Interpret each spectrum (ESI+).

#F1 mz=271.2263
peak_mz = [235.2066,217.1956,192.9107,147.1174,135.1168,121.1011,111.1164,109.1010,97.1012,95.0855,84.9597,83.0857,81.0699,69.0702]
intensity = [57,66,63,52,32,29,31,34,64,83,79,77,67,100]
ion = ["C16H27O+ loss of 2 H2O","C16H25+ loss of 3 H2O","","C11H15+","C10H15+","C9H13+","C8H15+","C8H13+","C7H13+","C7H11+","","C6H11+","C6H9+","C5H9+"]
Ion formula C16H31O3+; adduct and structure open. Estimated probability 1.00. RT = 279 s

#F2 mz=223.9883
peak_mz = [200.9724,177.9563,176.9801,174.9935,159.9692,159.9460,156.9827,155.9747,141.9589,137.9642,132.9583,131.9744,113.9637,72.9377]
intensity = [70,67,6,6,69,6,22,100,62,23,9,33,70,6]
Reads as inorganic or metal-containing ion. Estimated probability 0.80. RT = 279 s

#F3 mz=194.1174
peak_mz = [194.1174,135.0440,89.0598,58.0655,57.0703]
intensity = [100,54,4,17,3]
ion = ["precursor","C8H7O2+ loss of C3H9N","","C3H8N+","C4H9+"]
[M]+ of C11H16NO2; best candidate, uncertain: (4-carboxyphenyl)methyl-trimethylazanium, C[N+](C)(C)Cc1ccc(C(=O)O)cc1. Estimated probability 0.57. RT = 280 s.
Ranked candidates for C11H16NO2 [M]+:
- (4-carboxyphenyl)methyl-trimethylazanium, C[N+](C)(C)Cc1ccc(C(=O)O)cc1 57%
- (3-carboxyphenyl)methyl-trimethylazanium, C[N+](C)(C)Cc1cccc(C(=O)O)c1 6%
- something else 37%

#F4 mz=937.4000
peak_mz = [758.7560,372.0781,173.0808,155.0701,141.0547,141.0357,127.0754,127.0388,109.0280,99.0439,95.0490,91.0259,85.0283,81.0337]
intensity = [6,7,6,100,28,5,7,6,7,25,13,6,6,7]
By mass alone: 85.0283 C4H5O2+, 81.0337 C5H5O+. No confident formula. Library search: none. RT = 282 s

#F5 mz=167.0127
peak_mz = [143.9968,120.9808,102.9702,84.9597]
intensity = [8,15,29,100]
Reads as inorganic or metal-containing ion. Estimated probability 0.80. RT = 280 s

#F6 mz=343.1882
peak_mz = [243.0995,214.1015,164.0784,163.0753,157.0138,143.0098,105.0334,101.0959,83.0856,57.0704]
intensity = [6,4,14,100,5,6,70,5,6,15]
ion = ["C8H20O6P+","","","C10H11O2+","","C2H8O5P+","C7H5O+","C6H13O+","C6H11+","C4H9+"]
C14H32O7P+; most likely C14H31O7P as [M+H]+. No structure assigned. This scan alone may not settle the call. Estimated probability 0.87. RT = 280 s.
Ranked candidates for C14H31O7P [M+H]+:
- bis(2-butoxyethyl) 2-hydroxyethyl phosphate, CCCCOCCOP(=O)(OCCO)OCCOCCCC 30%
- CCCCOCCOCCOP(=O)(O)OCCOCCCC (in silico) 9%
- something else 61%

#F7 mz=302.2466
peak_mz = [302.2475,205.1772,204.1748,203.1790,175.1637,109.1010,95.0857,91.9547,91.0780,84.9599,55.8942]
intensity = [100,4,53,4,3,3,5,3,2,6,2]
ion = ["precursor","","C14H22N+ loss of C6H10O","C15H23+ loss of C5H9NO","","C8H13+","C7H11+","","","",""]
Best ion formula, uncertain: C20H32NO+. This scan alone may not settle the call. Estimated probability 0.71. RT = 282 s

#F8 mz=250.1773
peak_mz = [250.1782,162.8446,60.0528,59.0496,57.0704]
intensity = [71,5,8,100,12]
ion = ["precursor","","","C3H7O+","C4H9+"]
C13H25NNaO2+; most likely C13H25NO2 as [M+Na]+. No structure assigned. Another ion of the same compound would help confirm this. Estimated probability 0.79. RT = 278 s

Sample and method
Source: Homo sapiens
Acquired on: Q Exactive
This injection: extract: 80% methanol; time: waking; material: saliva
Dataset: SEED - Saliva Dataset
Tags: saliva, human, SEED
MassIVE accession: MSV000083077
